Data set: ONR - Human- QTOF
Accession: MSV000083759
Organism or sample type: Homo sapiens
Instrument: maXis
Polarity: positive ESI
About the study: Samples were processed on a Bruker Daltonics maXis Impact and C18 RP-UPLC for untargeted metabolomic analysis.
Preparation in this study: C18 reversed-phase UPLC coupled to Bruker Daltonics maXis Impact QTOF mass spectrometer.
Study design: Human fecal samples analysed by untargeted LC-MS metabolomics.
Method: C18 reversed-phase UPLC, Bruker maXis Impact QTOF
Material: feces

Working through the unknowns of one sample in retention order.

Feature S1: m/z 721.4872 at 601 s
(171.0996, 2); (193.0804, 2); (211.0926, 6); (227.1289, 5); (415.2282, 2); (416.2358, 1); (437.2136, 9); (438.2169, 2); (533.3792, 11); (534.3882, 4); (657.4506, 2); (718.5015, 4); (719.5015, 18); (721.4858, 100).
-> Tentative composition C39H70NaO10+. This scan alone may not settle the call.

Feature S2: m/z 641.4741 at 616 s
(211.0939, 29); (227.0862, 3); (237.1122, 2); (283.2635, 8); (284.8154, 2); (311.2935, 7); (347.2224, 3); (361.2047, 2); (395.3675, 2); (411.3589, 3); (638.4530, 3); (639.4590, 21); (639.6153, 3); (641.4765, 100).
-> Formula candidates: C38H66NaO6+ 0.09. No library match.

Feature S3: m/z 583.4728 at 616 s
(97.1014, 9) C7H13+; (123.1175, 7) C9H15+; (125.0967, 8) C8H13O+; (159.1159, 27) C12H15+; (161.1322, 16) C12H17+; (173.1322, 16) C13H17+; (175.1469, 7); (213.1628, 9) C16H21+; (227.1767, 7); (255.2106, 13) C19H27+; (395.3660, 100) C29H47+ loss of C9H16O4; (396.3713, 35); (397.3780, 8); (413.3775, 10) C29H49O+ loss of C9H14O3.
-> Tentative composition C38H63O4+. Estimated probability 0.51.

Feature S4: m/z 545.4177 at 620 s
(261.1454, 100) C14H22NaO3+; (262.1489, 17); (543.3976, 6); (545.4159, 58) C32H58NaO5+ precursor.
-> C32H58NaO5+; most likely C32H58O5 as [M+Na]+. No structure assigned. Estimated probability 0.88.
Chance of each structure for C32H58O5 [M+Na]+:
CCCCCCCCCCCCCCCCCC(=O)OC1CCC(C)C23OC(C)C(CC(O)C12C)C3O (in silico) 0.04
CCCCCCCCCCCCCCCCCC(=O)OC1CCC(O)C2CC(=O)OC(C)CCCCC12 (in silico) 0.03
CCCCCCCCCCCCCCCCCOC1OC2OC3(C)CCC4C(C)CCC(C1C)C24OO3 (in silico) 0.03
not listed 0.90

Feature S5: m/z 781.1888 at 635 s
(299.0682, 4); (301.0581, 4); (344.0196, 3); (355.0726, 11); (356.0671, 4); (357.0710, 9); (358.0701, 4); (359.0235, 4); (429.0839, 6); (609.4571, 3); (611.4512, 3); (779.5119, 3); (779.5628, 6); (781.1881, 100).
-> Reads as siloxane background ion. This scan alone may not settle the call. Estimated probability 0.93.

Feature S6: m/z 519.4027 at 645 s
(123.0413, 9) C5H8NaO2+; (195.0996, 5) C9H16NaO3+; (263.1619, 100) C14H24NaO3+; (264.1663, 13); (403.2063, 5); (516.3271, 4); (517.3734, 34); (519.4000, 27) C30H56NaO5+ precursor.
-> C30H56NaO5+; most likely C30H56O5 as [M+Na]+. No structure assigned. Estimated probability 0.82.
Chance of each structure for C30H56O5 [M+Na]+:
CCCCCCCCCCCCCCCC(=O)OC(CCCCCC(C)C)C1C(=O)OCC1CO (in silico) 0.11
not listed 0.89

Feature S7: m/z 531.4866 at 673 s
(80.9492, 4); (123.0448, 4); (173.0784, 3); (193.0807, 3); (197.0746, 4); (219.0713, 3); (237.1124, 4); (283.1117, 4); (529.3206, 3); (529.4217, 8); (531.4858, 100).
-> Composition C32H64N2NaO2+; not identified further. Another ion of the same compound would help confirm this.

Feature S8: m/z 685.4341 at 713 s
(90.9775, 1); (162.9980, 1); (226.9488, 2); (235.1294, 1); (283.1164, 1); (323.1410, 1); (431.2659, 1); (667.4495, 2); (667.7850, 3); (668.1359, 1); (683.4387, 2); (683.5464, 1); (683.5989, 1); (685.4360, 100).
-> Composition C42H63NaO4P+; not identified further. Another ion of the same compound would help confirm this.

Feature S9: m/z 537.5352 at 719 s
(281.2943, 16) C18H37N2+; (282.2788, 100) C18H36NO+; (283.2821, 19); (299.3054, 21) C18H39N2O+.
-> Tentatively N-[2-(hexadecanoylamino)ethyl]hexadecanamide, CCCCCCCCCCCCCCCC(=O)NCCNC(=O)CCCCCCCCCCCCCCC or a related isomer (C34H68N2O2, [M+H]+). Class: Fatty Acyls. Estimated probability 0.68.
Chance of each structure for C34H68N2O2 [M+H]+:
N-[2-(hexadecanoylamino)ethyl]hexadecanamide, CCCCCCCCCCCCCCCC(=O)NCCNC(=O)CCCCCCCCCCCCCCC 0.68
not listed 0.32

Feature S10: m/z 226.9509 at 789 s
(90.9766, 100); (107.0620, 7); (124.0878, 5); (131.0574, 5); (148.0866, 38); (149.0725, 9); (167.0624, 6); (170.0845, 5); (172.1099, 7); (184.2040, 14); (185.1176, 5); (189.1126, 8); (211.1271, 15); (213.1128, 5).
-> Reads as inorganic or metal-containing ion. This scan alone may not settle the call. Estimated probability 0.78.

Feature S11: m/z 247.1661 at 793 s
(83.0613, 4) C4H7N2+ loss of C8H12N4; (117.9589, 7); (124.0866, 100) C6H10N3+ loss of C6H9N3; (125.0886, 6); (148.0860, 27) C8H10N3+ loss of C4H9N3; (165.1128, 11) C8H13N4+ loss of C4H6N2.
-> Tentative composition C12H19N6+. The call may need more than this one scan. Estimated probability 0.74.

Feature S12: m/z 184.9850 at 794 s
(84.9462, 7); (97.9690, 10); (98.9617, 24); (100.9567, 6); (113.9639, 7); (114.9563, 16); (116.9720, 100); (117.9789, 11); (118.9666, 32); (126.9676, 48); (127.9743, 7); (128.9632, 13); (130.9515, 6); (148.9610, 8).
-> Reads as inorganic or metal-containing ion. Estimated probability 0.80.
